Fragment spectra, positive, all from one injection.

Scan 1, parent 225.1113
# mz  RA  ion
167.070  100  C9H11O3+ (C3H6O lost)
163.075  48  C10H11O2+ (C2H6O2 lost)
135.080  33  C9H11O+ (C3H6O3 lost)
191.106  29
153.054  23  C8H9O3+ (C4H8O lost)
107.085  21  C8H11+ (C4H6O4 lost)
209.117  19
167.106  17  C10H15O2+ (C2H2O2 lost)
139.075  16  C8H11O2+ (C4H6O2 lost)
163.111  15  C11H15O+ (CH2O3 lost)
152.070  12
149.096  12  C10H13O+ (C2H4O3 lost)
165.088  10
191.070  10  C11H11O3+ (CH6O lost)
209.081  10  C11H13O4+ (CH4 lost)
210.112  10
145.101  9  C11H13+ (CH4O4 lost)
121.101  9
Interpretation: Ion C12H17O4+, likely [M+H]+ of C12H16O4; structure open. Observed at 181 s.
Ranked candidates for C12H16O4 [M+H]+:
0.17 CCOc1cc(C2OCC(C)O2)ccc1O
0.83 other

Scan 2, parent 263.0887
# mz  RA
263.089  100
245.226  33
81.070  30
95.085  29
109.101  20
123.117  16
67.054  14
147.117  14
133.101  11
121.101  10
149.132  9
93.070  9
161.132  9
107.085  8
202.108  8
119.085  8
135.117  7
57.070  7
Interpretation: Fragments with one fitting formula: 135.117 C10H15+, 123.117 C9H15+, 119.085 C9H11+, 109.101 C8H13+, 107.085 C8H11+, 95.085 C7H11+, 93.070 C7H9+, 81.070 C6H9+, 67.054 C5H7+, 57.070 C4H9+. Formula: undetermined. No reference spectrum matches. Observed at 162 s.

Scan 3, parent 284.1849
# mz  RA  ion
202.107  100  C9H16NO4+ (C6H10 lost)
284.185  93  C15H26NO4+ (precursor)
123.117  56  C9H15+ (C6H11NO4 lost)
243.146  48
81.070  40  C6H9+
145.049  29  C6H9O4+ (C9H17N lost)
57.070  19  C4H9+
147.117  17
149.132  16  C11H17+ (C4H9NO4 lost)
69.070  14  C5H9+
95.085  13  C7H11+ (C8H15NO4 lost)
83.085  13  C6H11+
71.085  13  C5H11+
97.101  12  C7H13+ (C8H13NO4 lost)
203.110  10
67.054  9  C5H7+
121.101  9
55.054  9  C4H7+
Interpretation: Best ion formula, uncertain: C15H26NO4+. Observed at 177 s.

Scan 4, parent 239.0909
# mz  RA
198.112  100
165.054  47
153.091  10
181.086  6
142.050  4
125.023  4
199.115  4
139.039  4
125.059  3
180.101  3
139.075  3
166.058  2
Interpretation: Best ion formula, uncertain: C12H15O5+. Much of the strong signal is not assigned to this ion. Observed at 181 s.

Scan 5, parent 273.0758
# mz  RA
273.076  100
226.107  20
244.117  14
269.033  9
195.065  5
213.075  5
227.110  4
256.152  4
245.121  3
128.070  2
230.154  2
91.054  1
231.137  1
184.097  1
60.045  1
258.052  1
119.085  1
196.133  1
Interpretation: Best ion formula, uncertain: C15H13O5+. This scan alone may not settle the call. Observed at 171 s.

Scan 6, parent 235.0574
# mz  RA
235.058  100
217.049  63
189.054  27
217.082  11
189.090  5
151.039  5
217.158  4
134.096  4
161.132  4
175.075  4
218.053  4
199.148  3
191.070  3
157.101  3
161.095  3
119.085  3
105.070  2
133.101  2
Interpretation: Best ion formula, uncertain: C10H12NaO5+. This ion alone may not settle the call. Observed at 178 s.

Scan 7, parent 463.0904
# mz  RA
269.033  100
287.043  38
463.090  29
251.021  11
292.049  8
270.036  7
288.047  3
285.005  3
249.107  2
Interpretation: Candidate ion formulas, none certain: C19H19N4O8S+ 0.40. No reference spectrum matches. Observed at 170 s.

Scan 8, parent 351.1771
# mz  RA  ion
351.177  100  C17H28NaO6+ (precursor)
333.167  23  C17H26NaO5+ (H2O lost)
321.166  13  C16H26NaO5+ (CH2O lost)
334.169  3
322.171  2
283.085  1
315.122  1
120.080  1
86.096  1
81.070  1  C6H9+
297.112  1
139.072  1  C6H12NaO2+
151.072  1  C7H12NaO2+
193.097  1
136.075  1
287.071  1
121.101  1
Interpretation: Ion C17H28NaO6+, likely [M+Na]+ of C17H28O6; structure open. Observed at 161 s.

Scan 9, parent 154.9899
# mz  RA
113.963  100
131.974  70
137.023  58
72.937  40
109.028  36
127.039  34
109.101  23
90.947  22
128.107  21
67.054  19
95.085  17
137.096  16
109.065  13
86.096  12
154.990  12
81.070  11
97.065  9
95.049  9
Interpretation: Probably not a sample metabolite as such: iron adduct ion, FeC4H7N2O+. Observed at 161 s.

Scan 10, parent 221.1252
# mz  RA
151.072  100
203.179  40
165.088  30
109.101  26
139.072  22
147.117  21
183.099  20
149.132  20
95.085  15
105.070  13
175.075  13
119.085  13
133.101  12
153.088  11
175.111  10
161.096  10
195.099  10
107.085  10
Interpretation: Fragments with one fitting formula: 109.101 C8H13+, 107.085 C8H11+, 95.085 C7H11+. Formula: undetermined. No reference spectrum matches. Observed at 174 s.

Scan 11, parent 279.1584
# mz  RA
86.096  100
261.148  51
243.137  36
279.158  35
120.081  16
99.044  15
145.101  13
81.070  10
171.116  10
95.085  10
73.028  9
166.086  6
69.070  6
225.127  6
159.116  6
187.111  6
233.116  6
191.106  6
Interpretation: Precursor loses H2O to 261.148, 2 H2O to 243.137. Fragments with one fitting formula: 171.116 C13H15+, 159.116 C12H15+, 145.101 C11H13+, 120.081 C8H10N+, 99.044 C5H7O2+, 95.085 C7H11+, 86.096 C5H12N+, 81.070 C6H9+, 73.028 C3H5O2+, 69.070 C5H9+. Formula: undetermined. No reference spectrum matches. Observed at 167 s.

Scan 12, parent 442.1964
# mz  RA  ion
164.082  100  C8H10N3O+
398.206  23  C22H28N3O4+ (CO2 lost)
110.071  19  C5H8N3+
165.086  6
95.060  6  C5H7N2+
136.087  6  C7H10N3+
399.210  4
192.077  3
380.196  3
442.196  3  C23H28N3O6+ (precursor)
153.088  2
81.045  2
Interpretation: Ion C23H28N3O6+, likely [M+H]+ of C23H27N3O6; structure open. Observed at 171 s.

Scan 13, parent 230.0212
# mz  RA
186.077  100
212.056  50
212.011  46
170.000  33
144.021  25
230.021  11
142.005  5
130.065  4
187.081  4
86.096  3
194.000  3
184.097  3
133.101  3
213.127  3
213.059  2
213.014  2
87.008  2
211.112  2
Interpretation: Ion C9H9ClNO4+, likely [M+H]+ of C9H8ClNO4; structure open. Observed at 181 s.

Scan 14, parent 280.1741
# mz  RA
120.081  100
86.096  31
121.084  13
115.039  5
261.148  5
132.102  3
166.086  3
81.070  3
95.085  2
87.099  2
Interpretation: Fragments with one fitting formula: 120.081 C8H10N+, 86.096 C5H12N+. Formula: undetermined. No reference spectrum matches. Observed at 178 s.

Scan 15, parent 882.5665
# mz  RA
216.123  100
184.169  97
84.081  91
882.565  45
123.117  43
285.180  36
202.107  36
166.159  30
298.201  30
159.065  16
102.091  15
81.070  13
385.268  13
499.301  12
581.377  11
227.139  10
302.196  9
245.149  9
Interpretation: Fragments with one fitting formula: 166.159 C11H20N+, 159.065 C7H11O4+, 123.117 C9H15+, 102.091 C5H12NO+, 84.081 C5H10N+, 81.070 C6H9+. Formula: undetermined. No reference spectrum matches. Observed at 180 s.

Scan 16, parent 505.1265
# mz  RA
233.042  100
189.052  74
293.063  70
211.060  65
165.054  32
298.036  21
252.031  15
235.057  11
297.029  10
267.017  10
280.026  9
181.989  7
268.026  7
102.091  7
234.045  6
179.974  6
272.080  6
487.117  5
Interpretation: Probably not a sample metabolite as such: iron adduct ion, FeC16H35NO11S+. This scan alone may not settle the call. Observed at 166 s.

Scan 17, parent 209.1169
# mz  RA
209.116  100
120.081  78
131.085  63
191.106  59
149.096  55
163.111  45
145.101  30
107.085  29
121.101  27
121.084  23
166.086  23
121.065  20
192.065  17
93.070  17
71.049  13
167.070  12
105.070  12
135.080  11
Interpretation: Precursor loses H2O to 191.106, CH2O2 to 163.111, C2H4O2 to 149.096, CH2O2 + H2O to 145.101. Fragments with one fitting formula: 163.111 C11H15O+, 149.096 C10H13O+, 145.101 C11H13+, 135.080 C9H11O+, 131.085 C10H11+, 121.065 C8H9O+, 107.085 C8H11+, 105.070 C8H9+, 93.070 C7H9+, 71.049 C4H7O+. Formula: undetermined. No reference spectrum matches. Observed at 179 s.

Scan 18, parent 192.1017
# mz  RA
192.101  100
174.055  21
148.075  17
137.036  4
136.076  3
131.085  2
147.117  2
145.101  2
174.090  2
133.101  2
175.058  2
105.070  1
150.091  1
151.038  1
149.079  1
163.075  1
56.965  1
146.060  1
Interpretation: Ion formula C11H14NO2+; adduct and structure open. Observed at 182 s.

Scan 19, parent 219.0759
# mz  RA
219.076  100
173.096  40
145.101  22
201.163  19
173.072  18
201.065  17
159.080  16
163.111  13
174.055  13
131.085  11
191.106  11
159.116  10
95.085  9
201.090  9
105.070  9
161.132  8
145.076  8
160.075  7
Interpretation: Ion C11H11N2O3+, likely [M+H]+ of C11H10N2O3; structure open. Observed at 176 s.

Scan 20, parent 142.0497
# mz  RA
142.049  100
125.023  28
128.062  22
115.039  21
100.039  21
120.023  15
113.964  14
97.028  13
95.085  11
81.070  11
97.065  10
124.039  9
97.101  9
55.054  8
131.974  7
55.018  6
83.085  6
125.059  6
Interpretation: Ion formula C6H8NO3+; adduct and structure open. This scan alone may not settle the call. Observed at 168 s.

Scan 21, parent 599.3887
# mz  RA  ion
216.123  100  C10H18NO4+
184.169  68  C11H22NO+
599.389  56  C31H55N2O9+ (precursor)
102.091  44  C5H12NO+
84.081  43  C5H10N+
298.201  39  C16H28NO4+
123.117  33  C9H15+
202.107  16  C9H16NO4+
159.065  16  C7H11O4+
166.159  13  C11H20N+
285.180  12  C14H25N2O4+
499.300  11  C25H43N2O8+ (C6H12O lost)
385.269  11  C20H37N2O5+
81.070  9  C6H9+
302.195  8  C15H28NO5+
242.138  7  C12H20NO4+
116.107  7  C6H14NO+
115.039  6  C5H7O3+
Interpretation: Best ion formula, uncertain: C31H55N2O9+. Observed at 171 s.

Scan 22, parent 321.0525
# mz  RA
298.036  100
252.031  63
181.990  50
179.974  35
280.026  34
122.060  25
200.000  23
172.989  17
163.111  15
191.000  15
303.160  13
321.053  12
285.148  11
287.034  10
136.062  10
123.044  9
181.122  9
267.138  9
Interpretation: Probably not a sample metabolite as such: iron adduct ion, FeC13H17N2O4+. Observed at 165 s.

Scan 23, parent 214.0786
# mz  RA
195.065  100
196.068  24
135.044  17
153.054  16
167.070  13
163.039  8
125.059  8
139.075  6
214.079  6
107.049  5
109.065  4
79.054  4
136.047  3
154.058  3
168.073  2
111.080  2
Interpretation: Ion C10H13O5+, likely [M+H]+ of C10H12O5; structure open. What was isolated is the M+1 isotope of that ion. Observed at 171 s.

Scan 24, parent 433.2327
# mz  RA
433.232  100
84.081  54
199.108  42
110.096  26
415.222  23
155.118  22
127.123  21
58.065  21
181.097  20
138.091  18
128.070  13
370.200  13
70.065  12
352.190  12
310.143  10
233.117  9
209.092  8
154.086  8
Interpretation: Precursor loses H2O to 415.222. Candidate ion formulas, none certain: C23H33N2O6+ 0.92. The first would be C23H32N2O6 as [M+H]+. If C23H33N2O6+: peaks explained: 415.222 C23H31N2O5+, 370.200 C22H28NO4+, 352.190 C22H26NO3+, 233.117 C14H17O3+, 209.092 C10H13N2O3+, 199.108 C9H15N2O3+, 181.097 C9H13N2O2+, 155.118 C8H15N2O+, 154.086 C8H12NO2+, 138.091 C8H12NO+, 128.070 C6H10NO2+, 127.123 C7H15N2+, 110.096 C7H12N+, 84.081 C5H10N+, 70.065 C4H8N+, 58.065 C3H8N+. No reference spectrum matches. Observed at 181 s.

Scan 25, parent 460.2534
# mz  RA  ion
216.123  100  C10H18NO4+
246.133  41  C11H20NO5+
460.253  38  C22H38NO9+ (precursor)
123.117  36  C9H15+
159.065  23  C7H11O4+
81.070  12  C6H9+
102.091  10  C5H12NO+
84.081  9  C5H10N+
145.049  8  C6H9O4+
189.075  7  C8H13O5+
115.039  7  C5H7O3+
217.126  7
99.044  6  C5H7O2+
242.138  5  C12H20NO4+
101.023  5  C4H5O3+
176.091  4  C7H14NO4+
89.060  4
247.136  3
Interpretation: Best ion formula, uncertain: C22H38NO9+. Observed at 180 s.

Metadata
Species: Alternaria
MS platform: Q Exactive
Study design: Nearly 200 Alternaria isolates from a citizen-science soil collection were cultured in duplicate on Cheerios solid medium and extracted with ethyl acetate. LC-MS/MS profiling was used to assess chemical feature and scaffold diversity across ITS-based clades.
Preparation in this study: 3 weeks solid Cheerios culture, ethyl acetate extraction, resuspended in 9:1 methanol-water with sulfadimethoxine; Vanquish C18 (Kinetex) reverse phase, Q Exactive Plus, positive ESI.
Extract: ethyl acetate
Time: 3 weeks
Material: fungal culture extract
Method: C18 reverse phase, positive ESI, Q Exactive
Title: Chemical and Genetic Fungal Diversity
Repository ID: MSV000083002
